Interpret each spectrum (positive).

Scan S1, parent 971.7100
971.709:100[C63H96NaO6+ precursor] 74.097:36 88.113:18 95.086:14[C7H11+] 93.070:11[C7H9+] 81.071:9[C6H9+] 91.055:8[C7H7+] 79.055:8[C6H7+] 107.086:6[C8H11+] 932.742:6 109.102:6[C8H13+] 121.102:5[C9H13+] 102.128:5 71.061:5 119.086:5[C9H11+] 131.086:3[C10H11+] 933.753:2 69.071:2[C5H9+] 129.071:2[C10H9+] 105.071:2[C8H9+] 282.279:2 643.475:2
Composition C63H96NaO6+; not identified further. Another ion of the same compound would help confirm this. Estimated probability 0.98. Retention 12.1 min.

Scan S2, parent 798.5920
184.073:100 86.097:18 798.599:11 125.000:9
Best ion formula, uncertain: C45H83NO8P+. Retention 7.2 min.

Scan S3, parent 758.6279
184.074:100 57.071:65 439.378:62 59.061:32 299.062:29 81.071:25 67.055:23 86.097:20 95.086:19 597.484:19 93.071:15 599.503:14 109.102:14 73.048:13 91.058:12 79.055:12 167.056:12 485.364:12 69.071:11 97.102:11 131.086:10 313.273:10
Fragments with one fitting formula: 131.086 C10H11+, 109.102 C8H13+, 97.102 C7H13+, 95.086 C7H11+, 93.071 C7H9+, 86.097 C5H12N+, 81.071 C6H9+, 79.055 C6H7+, 69.071 C5H9+, 67.055 C5H7+, 59.061 C2H7N2+, 57.071 C4H9+. No formula scored well. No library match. Retention 11.5 min.

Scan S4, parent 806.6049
184.073:100[C5H15NO4P+] 387.289:37[C25H39O3+] 86.097:21[C5H12N+] 420.325:15 91.055:12[C7H7+] 67.055:12[C5H7+] 81.071:11[C6H9+] 93.071:11[C7H9+] 361.276:10[C23H37O3+] 125.000:10[C2H6O4P+] 95.086:9[C7H11+] 79.055:7[C6H7+] 665.585:7 105.071:6[C8H9+]
Best ion formula, uncertain: C47H85NO7P+. Estimated probability 0.86. Retention 10.9 min.

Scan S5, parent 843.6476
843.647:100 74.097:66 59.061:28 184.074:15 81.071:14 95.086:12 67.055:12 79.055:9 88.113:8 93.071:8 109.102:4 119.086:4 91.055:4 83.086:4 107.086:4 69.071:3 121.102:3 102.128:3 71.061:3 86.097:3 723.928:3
Composition C53H88NaO6+; not identified further. Another ion of the same compound would help confirm this. Retention 11.9 min.

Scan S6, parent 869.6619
869.662:100[C55H90NaO6+ precursor] 74.097:35 81.071:14[C6H9+] 67.055:13[C5H7+] 95.086:12[C7H11+] 93.071:10[C7H9+] 79.055:9[C6H7+] 91.055:7[C7H7+] 69.071:6[C5H9+] 121.101:6[C9H13+] 109.101:6[C8H13+] 107.086:5[C8H11+] 71.086:4[C5H11+] 83.086:4[C6H11+] 119.086:4[C9H11+] 105.070:4[C8H9+] 133.102:3[C10H13+] 88.113:3 591.439:2[C37H60NaO4+] 567.439:2[C35H60NaO4+] 135.117:2[C10H15+] 123.117:2[C9H15+]
Composition C55H90NaO6+; not identified further. Another ion of the same compound would help confirm this. Estimated probability 0.96. Retention 11.9 min.

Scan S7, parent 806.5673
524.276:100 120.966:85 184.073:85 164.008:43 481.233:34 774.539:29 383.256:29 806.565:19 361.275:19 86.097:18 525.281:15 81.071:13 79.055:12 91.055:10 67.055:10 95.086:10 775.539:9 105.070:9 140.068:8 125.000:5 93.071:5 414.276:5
Best ion formula, uncertain: C46H81NO8P+. Retention 9.9 min.

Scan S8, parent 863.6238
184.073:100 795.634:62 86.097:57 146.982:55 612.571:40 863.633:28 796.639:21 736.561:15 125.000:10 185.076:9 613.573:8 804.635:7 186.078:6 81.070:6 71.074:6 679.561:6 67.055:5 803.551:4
Fragments with one fitting formula: 86.097 C5H12N+, 81.070 C6H9+. No formula scored well. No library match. Retention 10.7 min.

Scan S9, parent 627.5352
627.534:100[C41H71O4+ precursor] 341.305:60[C21H41O3+] 95.086:41[C7H11+] 91.055:37[C7H7+] 57.071:34[C4H9+] 67.055:32[C5H7+] 79.055:29[C6H7+] 81.071:27[C6H9+] 71.086:26[C5H11+] 74.097:25 105.071:22[C8H9+] 119.086:21[C9H11+] 93.071:19[C7H9+] 109.102:19[C8H13+] 85.102:19[C6H13+] 73.029:10[C3H5O2+] 59.061:10 69.071:8[C5H9+] 203.181:8[C15H23+] 55.055:7[C4H7+] 83.086:7[C6H11+] 133.101:7[C10H13+]
Best ion formula, uncertain: C41H71O4+. Estimated probability 0.51. Retention 9.3 min.

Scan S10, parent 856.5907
184.074:100[C5H15NO4P+] 86.097:33[C5H12N+] 856.583:29[C50H83NO8P+ precursor] 146.982:24 673.514:8 125.000:8[C2H6O4P+] 185.078:6 797.481:4
Likely the lipid PC 42:9 (C50H82NO8P, [M+H]+). A better scan would help confirm this. Estimated probability 0.75. Retention 7.6 min.

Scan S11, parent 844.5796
184.074:100[C5H15NO4P+] 86.097:19[C5H12N+] 185.077:13 785.591:12[C48H82O6P+ (CHNO2 lost)] 125.000:9[C2H6O4P+] 786.593:8
Likely formula C49H82NO8P ([M+H]+, ion C49H83NO8P+). Estimated probability 0.81. Retention 8.1 min.

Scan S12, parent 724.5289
583.509:100[C39H67O3+] 71.086:44[C5H11+] 57.071:33[C4H9+] 85.102:32[C6H13+] 584.512:27 337.274:22[C21H37O3+] 95.086:13[C7H11+] 57.034:11[C3H5O+] 81.070:10[C6H9+] 67.055:9[C5H7+] 388.259:8 93.071:8[C7H9+] 88.113:8[C5H14N+]
Best ion formula, uncertain: C41H75NO7P+. A better scan would help confirm this. Estimated probability 0.78. Retention 7.5 min.

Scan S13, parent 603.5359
603.538:100[C39H71O4+ precursor] 81.071:54[C6H9+] 95.086:44[C7H11+] 67.055:38[C5H7+] 71.086:27[C5H11+] 109.102:24[C8H13+] 57.071:21[C4H9+] 69.071:10[C5H9+] 59.061:9 118.050:9 316.242:8[C21H32O2+•] 85.102:7[C6H13+] 97.102:7[C7H13+] 123.117:7[C9H15+] 79.055:7[C6H7+] 83.086:7[C6H11+] 315.667:6 439.821:6 119.086:6[C9H11+] 93.071:6[C7H9+] 140.147:5
Likely formula C39H72O5 ([M+H-H2O]+, ion C39H71O4+). Estimated probability 0.87. Retention 9.6 min.

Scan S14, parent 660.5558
59.061:100 339.289:65[C21H39O3+] 81.071:22[C6H9+] 95.086:21[C7H11+] 67.055:20[C5H7+] 69.071:17[C5H9+] 337.273:16[C21H37O3+] 93.070:14[C7H9+] 83.086:13[C6H11+] 109.102:12[C8H13+] 121.102:12[C9H13+] 91.055:11[C7H7+] 119.086:10[C9H11+] 107.086:10[C8H11+] 340.293:10 105.070:10[C8H9+] 313.278:10 79.055:10[C6H7+] 361.274:10[C23H37O3+] 97.102:9[C7H13+] 287.237:8[C20H31O+] 269.227:8[C20H29+]
Composition C41H74NO5+; not identified further. Class: Glycerolipids. Estimated probability 1.00. Retention 10.3 min.

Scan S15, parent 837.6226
184.074:100 837.625:48[C46H91KN2O6P+ precursor] 86.097:43[C5H12N+] 162.956:24[C2H5KO4P+] 778.551:21[C43H82KNO6P+ (C3H9N lost)] 125.000:7 185.078:7 59.061:6[C2H7N2+] 71.074:5 60.082:5[C3H10N+] 146.982:5 779.546:4[C42H81KN2O6P+ (C4H10 lost)]
Tentatively the lipid SM 41:2;O2 (C46H91N2O6P, [M+K]+). Another ion of the same compound would help confirm this. Estimated probability 0.68. Retention 10.8 min.

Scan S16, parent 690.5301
291.232:100[C19H31O2+] 673.504:63[C41H69O7+ (NH3 lost)] 165.127:30[C11H17O+] 109.065:19[C7H9O+] 674.508:19 365.269:18[C22H37O4+] 235.169:14[C15H23O2+] 292.235:13 81.071:10[C6H9+] 347.259:10[C22H35O3+] 95.086:8[C7H11+] 59.061:7 655.493:6[C41H67O6+ (H2O + NH3 lost)] 93.071:5[C7H9+] 71.086:5[C5H11+] 79.055:5[C6H7+] 309.245:4[C19H33O3+]
Best ion formula, uncertain: C41H72NO7+. Estimated probability 0.77. Retention 8.0 min.

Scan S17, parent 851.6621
184.073:100 86.097:22[C5H12N+] 125.000:11 851.668:10[C47H93N2NaO7P+ precursor] 185.077:6
Best ion formula, uncertain: C47H93N2NaO7P+. Another ion of the same compound would help confirm this. Estimated probability 0.72. Retention 10.7 min.

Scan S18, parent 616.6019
262.253:100[C18H32N+] 580.538:26 616.603:23[C41H78NO2+ precursor] 581.544:14 57.071:13[C4H9+] 342.309:13 263.256:13 71.086:13[C5H11+] 280.264:10[C18H34NO+] 314.277:10 81.071:10[C6H9+] 82.066:10[C5H8N+] 95.086:10[C7H11+] 313.273:9 67.055:9[C5H7+] 341.305:9 85.102:8[C6H13+] 250.252:8 109.101:6[C8H13+] 69.071:6[C5H9+] 83.086:5[C6H11+] 97.102:4[C7H13+]
Likely the lipid Cer 41:2;O2 (C41H79NO3, [M+H-H2O]+). Estimated probability 0.78. Retention 11.3 min.

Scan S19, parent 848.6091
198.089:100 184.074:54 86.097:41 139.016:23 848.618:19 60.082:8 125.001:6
Fragments with one fitting formula: 86.097 C5H12N+, 60.082 C3H10N+. No formula scored well. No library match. Retention 8.4 min.

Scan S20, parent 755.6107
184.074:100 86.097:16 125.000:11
Fragments with one fitting formula: 86.097 C5H12N+. Candidate ion formulas, none certain: C43H84N2O6P+ (score 0.09, explains 100%). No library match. Retention 7.2 min.

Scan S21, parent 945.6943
945.693:100[C61H94NaO6+ precursor] 74.097:40 67.055:10[C5H7+] 81.071:10[C6H9+] 91.055:9[C7H7+] 79.055:7[C6H7+] 95.086:6[C7H11+] 93.070:6[C7H9+] 88.113:6 119.086:4[C9H11+] 643.465:4 131.086:4[C10H11+] 121.102:4[C9H13+] 109.102:3[C8H13+] 133.102:3[C10H13+] 102.128:3 135.118:3[C10H15+] 107.086:3[C8H11+] 117.071:3[C9H9+] 69.071:2[C5H9+] 83.087:2[C6H11+] 145.102:2[C11H13+]
Composition C61H94NaO6+; not identified further. Another ion of the same compound would help confirm this. Estimated probability 0.98. Retention 11.9 min.

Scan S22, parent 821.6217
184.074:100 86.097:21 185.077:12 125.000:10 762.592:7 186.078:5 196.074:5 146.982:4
Tentatively the lipid PC O-40:6 (C48H86NO7P, [M+H]+). The selected precursor is its M+1 isotope peak. Estimated probability 0.62. Retention 8.7 min.

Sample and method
Organism: Homo sapiens
Material: plasma
Extract: chloroform/methanol (2:1)
Data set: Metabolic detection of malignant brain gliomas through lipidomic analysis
Keywords: Malignant brain gliomas, Lipidomics
